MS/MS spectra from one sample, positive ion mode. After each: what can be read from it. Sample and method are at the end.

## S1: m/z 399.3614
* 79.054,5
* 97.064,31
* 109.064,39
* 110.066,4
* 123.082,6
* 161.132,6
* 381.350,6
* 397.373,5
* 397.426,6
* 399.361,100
Likely formula C28H46O ([M+H]+, ion C28H47O+). Class: Steroids and steroid derivatives. RT = 9.0 min.
Candidates for C28H46O [M+H]+, with the chance of each: CCC(C)CCCC(C)C1CCC2C3CCC4=CC(=O)CCC4(C)C3CCC12C 21%; campest-4-en-3-one, CC(C)C(C)CCC(C)C1CCC2C3CCC4=CC(=O)CCC4(C)C3CCC12C 15%; CCC(CCCC(C)C)C1CCC2C3CCC4=CC(=O)CCC4(C)C3CCC12C 5%; CC(C)CCCC(C)C1CCC2C3C(C)CC4=CC(=O)CCC4(C)C3CCC12C 4%; CCC(CCCC1CCC2C3CCC4=CC(=O)CCC4(C)C3CCC12C)C(C)C 3%; none of these 52%
Peaks: 79.054 C6H7+; 97.064 C6H9O+; 109.064 C7H9O+; 161.132 C12H17+; 381.350 C28H45+ loss of H2O; 399.361 precursor

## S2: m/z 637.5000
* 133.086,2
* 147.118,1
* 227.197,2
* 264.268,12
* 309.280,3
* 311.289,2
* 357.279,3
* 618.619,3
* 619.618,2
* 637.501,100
A weak lead: HexCer 27:0;O3, C33H65NO9, [M+NH4]+. RT = 9.0 min.
Peaks: 264.268 C18H34N+; 309.280 C20H37O2+; 637.501 precursor

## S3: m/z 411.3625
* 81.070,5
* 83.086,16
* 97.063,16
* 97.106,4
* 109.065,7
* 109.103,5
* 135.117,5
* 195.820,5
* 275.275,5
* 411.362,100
Tentative composition C29H47O+. RT = 9.0 min

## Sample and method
Organism: Homo sapiens
MS platform: maXis
Preparation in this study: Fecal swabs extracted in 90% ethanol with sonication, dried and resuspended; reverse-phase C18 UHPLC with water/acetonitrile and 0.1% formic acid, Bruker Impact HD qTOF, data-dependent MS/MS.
Material: feces (swab extract)
Extract: 90% ethanol
Title: AMG 500 09202016
